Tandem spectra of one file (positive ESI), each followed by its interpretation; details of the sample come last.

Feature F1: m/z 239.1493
{"peaks": [[59.0497, 100, "C3H7O+ loss of C7H16O5"], [73.0288, 183, "C3H5O2+ loss of C7H18O4"], [89.0599, 999, "C4H9O2+ loss of C6H14O4"], [90.0631, 48], [105.0337, 219, "C7H5O+ loss of C3H18O5"], [107.0703, 42, "C4H11O3+ loss of C6H12O3"], [126.0547, 42], [133.0861, 382, "C6H13O3+ loss of C4H10O3"], [163.0756, 205], [179.0695, 60], [195.1228, 284, "C8H19O5+ loss of C2H4O"], [221.0801, 41], [239.1488, 60, "C10H23O6+ precursor"]]}
What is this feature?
Tentatively pentaethylene glycol, OCCOCCOCCOCCOCCO (C10H22O6, [M+H]+). A better scan would help confirm this. Elutes at 75 s.
Chance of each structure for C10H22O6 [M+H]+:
  pentaethylene glycol, OCCOCCOCCOCCOCCO: 0.60
  other: 0.40

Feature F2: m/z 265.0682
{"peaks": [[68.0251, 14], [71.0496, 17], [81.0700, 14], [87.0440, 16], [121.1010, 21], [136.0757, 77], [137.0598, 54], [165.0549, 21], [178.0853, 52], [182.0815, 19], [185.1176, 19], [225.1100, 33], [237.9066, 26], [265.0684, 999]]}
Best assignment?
Best ion formula, uncertain: C11H14NaO6+. A better scan would help confirm this. Elutes at 75 s.

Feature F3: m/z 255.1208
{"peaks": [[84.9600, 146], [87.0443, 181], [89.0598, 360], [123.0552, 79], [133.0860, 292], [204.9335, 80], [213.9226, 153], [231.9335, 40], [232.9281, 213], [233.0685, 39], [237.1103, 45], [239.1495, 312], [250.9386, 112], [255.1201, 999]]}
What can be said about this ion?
Best ion formula, uncertain: C11H20NaO5+. A better scan would help confirm this. Elutes at 75 s.

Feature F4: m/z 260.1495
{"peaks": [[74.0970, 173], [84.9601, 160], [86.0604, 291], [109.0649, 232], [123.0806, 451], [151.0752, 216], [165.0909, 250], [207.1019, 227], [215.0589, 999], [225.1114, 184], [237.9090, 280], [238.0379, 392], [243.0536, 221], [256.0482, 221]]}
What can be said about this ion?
Best ion formula, uncertain: C12H22NO5+. Elutes at 76 s.

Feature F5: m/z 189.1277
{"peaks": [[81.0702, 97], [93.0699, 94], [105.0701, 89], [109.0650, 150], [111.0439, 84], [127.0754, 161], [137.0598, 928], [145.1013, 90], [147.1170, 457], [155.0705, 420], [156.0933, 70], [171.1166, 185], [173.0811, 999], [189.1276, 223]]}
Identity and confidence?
Best ion formula, uncertain: C13H17O+. Some main peaks are unassigned, so the spectrum may be mixed. Elutes at 76 s.

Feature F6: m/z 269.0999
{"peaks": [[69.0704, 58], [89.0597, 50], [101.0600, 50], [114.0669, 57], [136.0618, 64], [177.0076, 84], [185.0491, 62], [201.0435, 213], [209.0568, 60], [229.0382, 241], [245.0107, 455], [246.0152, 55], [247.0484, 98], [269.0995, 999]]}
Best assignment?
Best ion formula, uncertain: C11H18NaO6+. A better scan would help confirm this. Elutes at 77 s.

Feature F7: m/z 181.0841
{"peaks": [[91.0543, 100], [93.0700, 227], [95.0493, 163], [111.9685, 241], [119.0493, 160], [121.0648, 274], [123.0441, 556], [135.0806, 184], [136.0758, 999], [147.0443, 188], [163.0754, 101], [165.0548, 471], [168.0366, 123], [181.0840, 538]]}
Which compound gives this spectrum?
Best ion formula, uncertain: C8H14NaO3+. A better scan would help confirm this. Elutes at 78 s.

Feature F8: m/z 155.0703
{"peaks": [[67.0546, 370, "C5H7+ loss of C3H4O3"], [72.9375, 439], [81.0701, 719, "C6H9+ loss of C2H2O3"], [83.0494, 149, "C5H7O+ loss of C3H4O2"], [90.9478, 152], [95.0492, 388, "C6H7O+ loss of C2H4O2"], [95.0857, 135], [109.0649, 486, "C7H9O+ loss of CH2O2"], [111.0442, 622, "C6H7O2+ loss of C2H4O"], [113.9638, 999], [127.0755, 247, "C7H11O2+ loss of CO"], [131.9743, 363], [137.0598, 339, "C8H9O2+ loss of H2O"], [155.0704, 369, "C8H11O3+ precursor"]]}
What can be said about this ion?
The ion is C8H11O3+. Elutes at 78 s.

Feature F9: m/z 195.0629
{"peaks": [[58.0656, 375], [73.0287, 109, "C3H5O2+ loss of C5H7NaO2"], [89.0599, 922, "C4H9O2+ loss of C4H3NaO2"], [93.0701, 269, "C7H9+ loss of CH3NaO4"], [107.0857, 163], [113.9637, 102], [133.0859, 196], [135.0441, 999, "C8H7O2+ loss of H5NaO2"], [135.0805, 148], [136.0475, 115], [149.0125, 164], [149.0961, 169], [177.0904, 105], [195.0630, 814, "C8H12NaO4+ precursor"]]}
Identity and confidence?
Best ion formula, uncertain: C8H12NaO4+. A better scan would help confirm this. Elutes at 78 s.

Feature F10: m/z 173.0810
{"peaks": [[81.0701, 459, "C6H9+ loss of C2H4O4"], [93.0701, 60, "C7H9+ loss of CH4O4"], [97.0649, 214, "C6H9O+ loss of C2H4O3"], [109.0649, 667, "C7H9O+ loss of CH2O2 + H2O"], [111.0442, 250, "C6H7O2+ loss of C2H6O2"], [122.0193, 118], [127.0754, 303, "C7H11O2+ loss of CH2O2"], [130.9665, 82], [137.0598, 999, "C8H9O2+ loss of 2 H2O"], [138.0631, 100], [148.9771, 192], [150.0143, 245], [155.0704, 192, "C8H11O3+ loss of H2O"], [173.0805, 149, "C8H13O4+ precursor"]]}
Annotation?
Ion C8H13O4+, likely [M+H]+ of C8H12O4; structure open. Elutes at 78 s.

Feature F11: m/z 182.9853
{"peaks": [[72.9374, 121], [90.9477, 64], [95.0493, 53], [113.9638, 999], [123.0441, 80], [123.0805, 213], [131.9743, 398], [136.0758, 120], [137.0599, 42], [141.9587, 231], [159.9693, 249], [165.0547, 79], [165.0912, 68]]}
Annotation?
Likely iron adduct ion: FeC5H7N2O2+. A better scan would help confirm this. Elutes at 79 s.

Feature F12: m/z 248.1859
{"peaks": [[85.0650, 371, "C5H9O+ loss of C7H17NO3"], [95.0493, 232, "C6H7O+ loss of C6H19NO3"], [107.0856, 252, "C8H11+ loss of C4H15NO4"], [124.0871, 510], [125.0965, 624, "C8H13O+ loss of C4H13NO3"], [135.0804, 352, "C9H11O+ loss of C3H15NO3"], [137.0599, 232], [141.0547, 243], [153.0910, 236, "C9H13O2+ loss of C3H13NO2"], [155.0704, 260], [161.0964, 236], [167.0704, 266], [167.1068, 845, "C10H15O2+ loss of C2H11NO2"], [195.1017, 999]]}
What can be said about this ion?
Ion C12H26NO4+, likely [M+NH4]+ of C12H22O4; structure open. Elutes at 79 s.

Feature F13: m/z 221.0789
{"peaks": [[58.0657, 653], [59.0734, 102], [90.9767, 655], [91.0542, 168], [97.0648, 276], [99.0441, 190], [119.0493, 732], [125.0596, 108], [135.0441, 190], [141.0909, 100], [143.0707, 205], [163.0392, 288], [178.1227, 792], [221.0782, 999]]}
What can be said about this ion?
Ion C10H14NaO4+, likely [M+Na]+ of C10H14O4; structure open. Elutes at 79 s.

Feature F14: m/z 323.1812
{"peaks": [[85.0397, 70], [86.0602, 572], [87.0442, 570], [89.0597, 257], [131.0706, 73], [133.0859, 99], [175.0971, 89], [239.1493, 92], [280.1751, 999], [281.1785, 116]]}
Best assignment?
Neutral losses: HNCO to 280.1751. Fragments with one fitting formula: 89.0597 C4H9O2+, 87.0442 C4H7O2+, 86.0602 C4H8NO+, 85.0397 C3H5N2O+. Tentative formulas, best first: C13H27N2O7+, score 0.35. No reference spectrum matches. Elutes at 80 s.

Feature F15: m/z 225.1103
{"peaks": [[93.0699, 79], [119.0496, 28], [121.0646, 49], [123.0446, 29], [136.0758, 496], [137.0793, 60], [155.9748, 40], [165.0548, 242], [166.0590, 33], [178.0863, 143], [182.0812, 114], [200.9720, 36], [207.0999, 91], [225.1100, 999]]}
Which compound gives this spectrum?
The ion is C10H18NaO4+. A better scan would help confirm this. Elutes at 80 s.

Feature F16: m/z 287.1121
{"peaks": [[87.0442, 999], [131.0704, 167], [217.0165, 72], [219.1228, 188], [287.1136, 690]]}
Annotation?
Tentative formulas, best first: C13H19O7+, score 0.89. If right, neutral C13H18O7, [M+H]+. Assuming C13H19O7+: main product ions: 131.0704 C6H11O3+, 87.0442 C4H7O2+. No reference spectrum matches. Elutes at 81 s.

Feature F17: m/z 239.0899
{"peaks": [[73.0287, 829, "C3H5O2+ loss of C9H10O3"], [89.0598, 964, "C4H9O2+ loss of C8H6O3"], [95.0493, 383, "C6H7O+ loss of C6H8O4"], [97.0287, 187, "C5H5O2+ loss of C7H10O3"], [99.0442, 452, "C5H7O2+ loss of C7H8O3"], [121.0297, 233], [133.0860, 430], [135.0805, 189, "C9H11O+ loss of C3H4O4"], [163.0754, 190, "C10H11O2+ loss of C2H4O3"], [181.0497, 458, "C9H9O4+ loss of C3H6O"], [181.0861, 696, "C10H13O3+ loss of C2H2O2"], [195.1229, 999], [205.0862, 378], [223.0963, 183]]}
Annotation?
Best ion formula, uncertain: C12H15O5+. A better scan would help confirm this. Elutes at 82 s.

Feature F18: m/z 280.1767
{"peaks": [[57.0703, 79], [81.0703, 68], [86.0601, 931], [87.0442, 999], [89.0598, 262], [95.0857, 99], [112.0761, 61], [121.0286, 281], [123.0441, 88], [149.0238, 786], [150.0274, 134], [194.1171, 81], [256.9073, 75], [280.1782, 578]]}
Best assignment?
Fragments with one fitting formula: 95.0857 C7H11+, 89.0598 C4H9O2+, 87.0442 C4H7O2+, 86.0601 C4H8NO+, 57.0703 C4H9+. Formula: undetermined. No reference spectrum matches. Elutes at 82 s.

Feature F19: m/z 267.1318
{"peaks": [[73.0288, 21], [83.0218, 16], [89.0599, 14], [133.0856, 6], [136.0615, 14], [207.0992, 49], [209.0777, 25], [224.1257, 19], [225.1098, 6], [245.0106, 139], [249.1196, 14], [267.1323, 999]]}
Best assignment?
Neutral losses: HNCO to 224.1257. Fragments with one fitting formula: 89.0599 C4H9O2+, 73.0288 C3H5O2+. Formula: undetermined. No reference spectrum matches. Elutes at 82 s.

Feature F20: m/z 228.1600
{"peaks": [[85.0650, 559, "C5H9O+ loss of C7H13NO2"], [95.0856, 130, "C7H11+ loss of C5H11NO3"], [99.0442, 127, "C5H7O2+ loss of C7H15NO"], [100.1122, 122], [107.0858, 132, "C8H11+ loss of C4H11NO3"], [109.0649, 271, "C7H9O+ loss of C5H13NO2"], [123.0805, 999, "C8H11O+ loss of C4H11NO2"], [149.0962, 211, "C10H13O+ loss of C2H9NO2"], [151.0756, 398, "C9H11O2+ loss of C3H11NO"], [163.9402, 199], [165.0910, 726, "C10H13O2+ loss of C2H9NO"], [166.1222, 179, "C10H16NO+ loss of C2H6O2"], [167.1064, 158, "C10H15O2+ loss of C2H7NO"], [181.0501, 153]]}
Identity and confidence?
Ion C12H22NO3+, likely [M+NH4]+ of C12H18O3; structure open. Elutes at 83 s.

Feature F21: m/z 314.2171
{"peaks": [[87.0442, 197, "C4H7O2+"], [89.0599, 72, "C4H9O2+"], [105.0336, 139, "C7H5O+"], [131.0703, 41, "C6H11O3+ loss of C7H21NO4"], [149.0599, 999, "C9H9O2+ loss of C4H23NO5"], [219.1229, 74, "C10H19O5+ loss of C3H13NO2"]]}
What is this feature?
Best ion formula, uncertain: C13H32NO7+. Another ion of the same compound would help confirm this. Elutes at 83 s.

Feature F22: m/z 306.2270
{"peaks": [[87.0441, 80, "C4H7O2+"], [95.0493, 442, "C6H7O+"], [99.0440, 135, "C5H7O2+"], [109.0645, 87, "C7H9O+ loss of C8H23NO4"], [127.0389, 101, "C6H7O3+ loss of C9H25NO2"], [145.1011, 90, "C11H13+ loss of C4H19NO5"], [149.0963, 272, "C10H13O+ loss of C5H19NO4"], [153.0912, 999, "C9H13O2+ loss of C6H19NO3"], [155.0337, 86], [167.1072, 115, "C10H15O2+ loss of C5H17NO3"], [171.1018, 96], [207.1378, 294, "C13H19O2+ loss of C2H13NO3"], [225.1489, 357, "C13H21O3+ loss of C2H11NO2"], [243.1579, 90, "C13H23O4+ loss of C2H9NO"]]}
What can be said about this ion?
Best ion formula, uncertain: C15H32NO5+. Elutes at 84 s.

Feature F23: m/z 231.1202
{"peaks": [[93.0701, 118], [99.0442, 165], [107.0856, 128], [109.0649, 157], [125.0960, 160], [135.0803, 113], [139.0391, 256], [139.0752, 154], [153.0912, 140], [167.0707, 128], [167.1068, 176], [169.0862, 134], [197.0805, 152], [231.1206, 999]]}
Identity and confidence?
The ion is C9H20NaO5+. Another ion of the same compound would help confirm this. Elutes at 84 s.

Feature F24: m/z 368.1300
{"peaks": [[106.0652, 999, "C7H8N+"], [128.0530, 277, "C6H10NS+"], [134.0603, 142, "C8H8NO+"], [147.0917, 323, "C9H11N2+"], [151.0866, 210, "C8H11N2O+"], [160.0429, 504, "C6H10NO2S+"], [174.0586, 498, "C7H12NO2S+ loss of C9H10N2O3"], [175.0867, 430, "C10H11N2O+ loss of C6H11NO4S"], [189.0695, 342], [191.0843, 153, "C7H15N2O2S+ loss of C9H7NO3"], [279.1160, 209, "C14H19N2O2S+ loss of C2H3NO3"], [307.1106, 499, "C15H19N2O3S+ loss of CH3NO2"], [308.1134, 147], [324.1376, 460, "C15H22N3O3S+ loss of CO2"]]}
Annotation?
[M+H]+ of C16H21N3O5S; a weak lead is CC1(C)SC(C(NC(=O)C(N)c2ccccc2)C(=O)O)NC1C(=O)O or something close to it. Likely class: Carboxylic acids and derivatives. Elutes at 84 s.
Chance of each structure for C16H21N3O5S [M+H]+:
  CC1(C)SC(C(NC(=O)C(N)c2ccccc2)C(=O)O)NC1C(=O)O: 0.60
  other: 0.40

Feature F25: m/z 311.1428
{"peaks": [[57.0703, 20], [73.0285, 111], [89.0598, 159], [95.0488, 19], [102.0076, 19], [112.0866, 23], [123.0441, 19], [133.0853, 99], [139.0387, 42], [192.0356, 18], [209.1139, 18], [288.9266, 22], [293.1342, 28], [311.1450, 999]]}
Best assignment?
Tentative formulas, best first: C15H23N2O3S+, score 0.73. If right, neutral C15H22N2O3S, [M+H]+. Assuming C15H23N2O3S+: peaks explained: 139.0387 C7H7O3+, 123.0441 C7H7O2+, 95.0488 C6H7O+, 73.0285 C3H5O2+, 57.0703 C4H9+. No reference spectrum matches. Elutes at 84 s.

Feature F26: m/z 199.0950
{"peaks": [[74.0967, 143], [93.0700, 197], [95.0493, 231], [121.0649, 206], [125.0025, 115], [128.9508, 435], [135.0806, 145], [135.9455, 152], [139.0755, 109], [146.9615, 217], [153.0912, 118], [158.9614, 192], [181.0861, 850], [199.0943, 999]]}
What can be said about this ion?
Fragments with one fitting formula: 93.0700 C7H9+. Formula: undetermined. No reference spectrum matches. Elutes at 85 s.

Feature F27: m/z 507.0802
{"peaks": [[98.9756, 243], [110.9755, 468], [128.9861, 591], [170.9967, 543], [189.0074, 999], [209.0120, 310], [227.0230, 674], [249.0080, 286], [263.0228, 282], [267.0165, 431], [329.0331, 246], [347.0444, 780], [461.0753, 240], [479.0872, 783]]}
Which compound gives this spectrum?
Likely metal adduct ion. Elutes at 85 s.

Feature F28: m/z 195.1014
{"peaks": [[58.0656, 410], [73.0287, 161, "C3H5O2+ loss of C8H10O"], [89.0599, 983], [93.0700, 421, "C7H9+ loss of C4H6O3"], [107.0856, 362, "C8H11+ loss of C3H4O3"], [113.9637, 210], [121.1013, 224, "C9H13+ loss of C2H2O3"], [131.0856, 171, "C10H11+ loss of CH2O2 + H2O"], [133.0860, 223], [135.0441, 999, "C8H7O2+ loss of C3H8O"], [135.0805, 268, "C9H11O+ loss of C2H4O2"], [149.0963, 480, "C10H13O+ loss of CH2O2"], [177.0913, 372, "C11H13O2+ loss of H2O"], [195.1014, 897, "C11H15O3+ precursor"]]}
Best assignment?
Ion C11H15O3+, likely [M+H]+ of C11H14O3; structure open. Elutes at 85 s.

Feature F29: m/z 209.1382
{"peaks": [[59.0497, 999, "C3H7O+ loss of C6H14O4"], [84.9599, 379], [89.0599, 599, "C4H9O2+ loss of C5H12O3"], [96.0444, 187], [103.0755, 974, "C5H11O2+ loss of C4H10O3"], [109.0649, 147, "C7H9O+ loss of C2H12O4"], [125.9865, 100], [133.0859, 192, "C6H13O3+ loss of C3H8O2"], [143.9972, 169], [149.0598, 243], [149.0965, 149], [150.0658, 97], [151.0751, 177], [209.1374, 96, "C9H21O5+ precursor"]]}
Annotation?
[M+H]+ of C9H20O5; a weak lead is COCCOCCOCCOCCO or something close to it. Elutes at 87 s.
Chance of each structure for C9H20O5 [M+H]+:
  COCCOCCOCCOCCO: 0.42
  other: 0.58

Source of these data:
Species: Homo sapiens
Acquired on: Q Exactive
Sample: time: day 1; method: C18 reverse phase, positive ESI, Q Exactive; extract: ethanol-water (9:1); material: feces
